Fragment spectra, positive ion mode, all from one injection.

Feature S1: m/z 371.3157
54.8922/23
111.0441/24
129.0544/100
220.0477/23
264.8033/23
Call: Tentative composition C22H43O4+. Confidence 0.64. Observed at 24.1 min. CE 30.
Peak assignments: 111.0441 = C6H7O2+; 129.0544 = C6H9O3+

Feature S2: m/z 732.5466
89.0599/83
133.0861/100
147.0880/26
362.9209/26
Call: Tentative composition C36H78NO13+. Confidence 0.72. Observed at 24.1 min. CE 30.
Peak assignments: 89.0599 = C4H9O2+; 133.0861 = C6H13O3+

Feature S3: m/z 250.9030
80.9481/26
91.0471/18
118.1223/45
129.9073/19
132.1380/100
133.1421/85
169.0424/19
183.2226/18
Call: No confident match or formula. The spectrum may be mixed. Observed at 24.1 min. CE 30.

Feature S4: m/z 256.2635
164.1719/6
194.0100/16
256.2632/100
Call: Tentative composition C16H34NO+. This scan alone may not settle the call. Observed at 24.1 min. CE 30.

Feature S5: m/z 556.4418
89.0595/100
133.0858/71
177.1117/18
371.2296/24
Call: [M+NH4]+ of C28H58O9; probably Octaethylene glycol monododecyl ether, CCCCCCCCCCCCOCCOCCOCCOCCOCCOCCOCCOCCO or a near isomer. Class: Organooxygen compounds. Confidence 0.75. Observed at 24.1 min. CE 30.
Peak assignments: 89.0595 = C4H9O2+; 133.0858 = C6H13O3+; 177.1117 = C8H17O4+
Possible structures for C28H58O9 [M+NH4]+ (probability): Octaethylene glycol monododecyl ether, CCCCCCCCCCCCOCCOCCOCCOCCOCCOCCOCCOCCO 0.75; something else 0.25

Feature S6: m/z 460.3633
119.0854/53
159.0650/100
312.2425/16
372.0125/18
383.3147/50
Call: Tentative composition C25H50NO6+. Observed at 24.1 min. CE 30.
Peak assignments: 119.0854 = C9H11+; 159.0650 = C7H11O4+; 383.3147 = C23H43O4+ (loss of C2H7NO2)

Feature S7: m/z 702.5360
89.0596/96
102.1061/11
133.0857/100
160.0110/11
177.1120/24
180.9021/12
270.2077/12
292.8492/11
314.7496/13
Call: Ion C35H76NO12+, likely [M+NH4]+ of C35H72O12; structure open. Class: Organooxygen compounds. Confidence 0.82. Observed at 24.1 min. CE 30.
Peak assignments: 89.0596 = C4H9O2+; 133.0857 = C6H13O3+; 177.1120 = C8H17O4+
Possible structures for C35H72O12 [M+NH4]+ (probability): CCCCCCCCCCCCCOCCOCCOCCOCCOCCOCCOCCOCCOCCOCCOCCO 0.46; CC(C)CCCCCCCCCCOCCOCCOCCOCCOCCOCCOCCOCCOCCOCCOCCO 0.04; something else 0.50

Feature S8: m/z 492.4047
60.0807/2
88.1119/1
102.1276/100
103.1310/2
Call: Tentative composition C30H54NO4+. Confidence 0.72. Observed at 24.1 min. CE 30.
Peak assignments: 102.1276 = C6H16N+

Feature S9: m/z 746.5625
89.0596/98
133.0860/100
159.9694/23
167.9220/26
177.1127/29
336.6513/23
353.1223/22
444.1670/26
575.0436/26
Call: Tentative composition C37H80NO13+. This scan alone may not settle the call. Confidence 0.85. Observed at 24.1 min. CE 30.
Peak assignments: 89.0596 = C4H9O2+; 133.0860 = C6H13O3+; 177.1127 = C8H17O4+
Possible structures for C37H76O13 [M+NH4]+ (probability): CCCCCCCCCCCCCOCCOCCOCCOCCOCCOCCOCCOCCOCCOCCOCCOCCO 0.25; something else 0.75

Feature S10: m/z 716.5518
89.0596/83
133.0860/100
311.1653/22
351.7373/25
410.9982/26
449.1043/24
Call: Tentative composition C36H78NO12+. Confidence 0.69. Observed at 24.1 min. CE 30.
Peak assignments: 89.0596 = C4H9O2+; 133.0860 = C6H13O3+

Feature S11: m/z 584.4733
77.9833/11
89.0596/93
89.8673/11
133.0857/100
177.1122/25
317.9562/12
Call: [M+NH4]+ of C30H62O9; a weak lead is CCCCCCCCCCCCCCOCCOCCOCCOCCOCCOCCOCCOCCO or something close to it. Class: Organooxygen compounds. Confidence 0.59. Observed at 24.1 min. CE 30.
Peak assignments: 89.0596 = C4H9O2+; 133.0857 = C6H13O3+; 177.1122 = C8H17O4+
Possible structures for C30H62O9 [M+NH4]+ (probability): CCCCCCCCCCCCCCOCCOCCOCCOCCOCCOCCOCCOCCO 0.59; something else 0.41

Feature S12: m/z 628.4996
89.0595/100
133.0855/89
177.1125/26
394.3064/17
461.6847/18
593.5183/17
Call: [M+NH4]+ of C32H66O10; a weak lead is CCCCCCCCCCCCCCOCCOCCOCCOCCOCCOCCOCCOCCOCCO or something close to it. Class: Organooxygen compounds. Confidence 0.64. Observed at 24.1 min. CE 30.
Peak assignments: 89.0595 = C4H9O2+; 133.0855 = C6H13O3+; 177.1125 = C8H17O4+
Possible structures for C32H66O10 [M+NH4]+ (probability): CCCCCCCCCCCCCCOCCOCCOCCOCCOCCOCCOCCOCCOCCO 0.64; something else 0.36

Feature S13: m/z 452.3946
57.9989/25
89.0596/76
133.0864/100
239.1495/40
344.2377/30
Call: Tentative composition C24H54NO6+. Confidence 0.64. Observed at 24.1 min. CE 30.
Peak assignments: 239.1495 = C10H23O6+
Possible structures for C24H50O6 [M+NH4]+ (probability): CCCCCCCCCCCCCCOCCOCCOCCOCCOCCO 0.18; something else 0.82

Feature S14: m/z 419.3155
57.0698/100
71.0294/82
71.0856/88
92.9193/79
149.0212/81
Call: Ion C26H43O4+, likely [M+H]+ of C26H42O4; structure open. Much of the strong signal is not assigned to this ion. Observed at 24.1 min. CE 30.

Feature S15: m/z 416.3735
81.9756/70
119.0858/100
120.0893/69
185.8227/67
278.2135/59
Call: Tentative composition C24H50NO4+. Much of the strong signal is not assigned to this ion. The spectrum may be mixed. Observed at 24.1 min. CE 30.

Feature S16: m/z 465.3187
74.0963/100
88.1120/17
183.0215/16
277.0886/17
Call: Tentative composition C25H46NaO6+. This ion alone may not settle the call. Much of the strong signal is not assigned to this ion. The spectrum may be mixed. Observed at 24.1 min. CE 30.

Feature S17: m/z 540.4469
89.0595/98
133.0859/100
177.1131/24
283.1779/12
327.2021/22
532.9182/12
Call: [M+NH4]+ of C28H58O8; a weak lead is CCCCCCCCCCCCCCOCCOCCOCCOCCOCCOCCOCCO or something close to it. Class: Organooxygen compounds. Confidence 0.60. Observed at 24.1 min. CE 30.
Possible structures for C28H58O8 [M+NH4]+ (probability): CCCCCCCCCCCCCCOCCOCCOCCOCCOCCOCCOCCO 0.60; something else 0.40

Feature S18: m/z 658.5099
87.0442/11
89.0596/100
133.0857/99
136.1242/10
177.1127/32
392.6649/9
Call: Ion C33H72NO11+, likely [M+NH4]+ of C33H68O11; structure open. Class: Organooxygen compounds. Confidence 0.78. Observed at 24.1 min. CE 30.
Peak assignments: 87.0442 = C4H7O2+; 89.0596 = C4H9O2+; 133.0857 = C6H13O3+; 177.1127 = C8H17O4+
Possible structures for C33H68O11 [M+NH4]+ (probability): C13-Alcohol-10-ethoxylate, CCCCCCCCCCCCCOCCOCCOCCOCCOCCOCCOCCOCCOCCOCCO 0.23; CCCCCCCCCCCC(C)OCCOCCOCCOCCOCCOCCOCCOCCOCCOCCO 0.20; CC(C)CCCCCCCCCCOCCOCCOCCOCCOCCOCCOCCOCCOCCOCCO 0.05; something else 0.52

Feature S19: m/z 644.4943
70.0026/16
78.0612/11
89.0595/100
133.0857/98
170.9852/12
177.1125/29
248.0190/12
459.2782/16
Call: Ion C32H70NO11+, likely [M+NH4]+ of C32H66O11; structure open. Class: Organooxygen compounds. Confidence 0.87. Observed at 24.1 min. CE 30.
Peak assignments: 89.0595 = C4H9O2+; 133.0857 = C6H13O3+; 177.1125 = C8H17O4+; 459.2782 = C20H43O11+
Possible structures for C32H66O11 [M+NH4]+ (probability): CCCCCCCCCCCCOCCOCCOCCOCCOCCOCCOCCOCCOCCOCCO 0.37; CC(C)CC(C)CC(CC(C)C)OCCOCCOCCOCCOCCOCCOCCOCCOCCOCCO 0.06; CCCCCCCCCCC(C)OCCOCCOCCOCCOCCOCCOCCOCCOCCOCCO (in silico) 0.04; something else 0.53

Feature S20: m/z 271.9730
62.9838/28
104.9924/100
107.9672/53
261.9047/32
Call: Likely salt cluster ion: C4H6NO7Na4+. Confidence 0.95. The spectrum may be mixed. Observed at 24.1 min. CE 30.

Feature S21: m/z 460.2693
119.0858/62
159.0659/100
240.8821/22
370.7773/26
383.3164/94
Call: Fragments with one fitting formula: 159.0659 C8H7N4+, 119.0858 C9H11+. The spectrum may be mixed. Observed at 24.1 min. CE 30.

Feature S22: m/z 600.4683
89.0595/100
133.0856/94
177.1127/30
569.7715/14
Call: [M+NH4]+ of C30H62O10; probably Polidocanol, CCCCCCCCCCCCOCCOCCOCCOCCOCCOCCOCCOCCOCCO or a near isomer. Class: Organooxygen compounds. Confidence 0.82. Observed at 24.1 min. CE 30.
Peak assignments: 89.0595 = C4H9O2+; 133.0856 = C6H13O3+; 177.1127 = C8H17O4+
Possible structures for C30H62O10 [M+NH4]+ (probability): Polidocanol, CCCCCCCCCCCCOCCOCCOCCOCCOCCOCCOCCOCCOCCO 0.82; something else 0.18

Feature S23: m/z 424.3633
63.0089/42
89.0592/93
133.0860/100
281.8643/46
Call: [M+NH4]+ of C22H46O6; probably Laureth-5, CCCCCCCCCCCCOCCOCCOCCOCCOCCO or a near isomer. Confidence 0.72. Observed at 24.1 min. CE 30.
Possible structures for C22H46O6 [M+NH4]+ (probability): Laureth-5, CCCCCCCCCCCCOCCOCCOCCOCCOCCO 0.28; something else 0.72

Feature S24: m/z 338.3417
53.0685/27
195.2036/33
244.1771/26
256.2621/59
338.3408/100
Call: Tentative composition C22H44NO+. Observed at 24.1 min. CE 30.

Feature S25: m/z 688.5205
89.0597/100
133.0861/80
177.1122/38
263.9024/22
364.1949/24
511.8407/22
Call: [M+NH4]+ of C34H70O12; a weak lead is CCCCCCCCCCCCOCCOCCOCCOCCOCCOCCOCCOCCOCCOCCOCCO or something close to it. Class: Organooxygen compounds. Confidence 0.67. Observed at 24.2 min. CE 30.
Peak assignments: 89.0597 = C4H9O2+; 133.0861 = C6H13O3+; 177.1122 = C8H17O4+
Possible structures for C34H70O12 [M+NH4]+ (probability): CCCCCCCCCCCCOCCOCCOCCOCCOCCOCCOCCOCCOCCOCCOCCO 0.67; something else 0.33

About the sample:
Source: Caenorhabditis elegans
Instrument: Thermo Orbitrap ID-X Tribrid
Run details: method: positive mode lipidomics, C18; time: day 1 adult; material: whole worms (day 1 adults); medium: NGM plates with OP50, 51 mM NaCl; genotype: osm-8(dr170) mutant; chromatography: Reversed phase; Thermo Accucore Vanquish C18+ UHPLC (100 x 2.1mm, 1.5um)
Title: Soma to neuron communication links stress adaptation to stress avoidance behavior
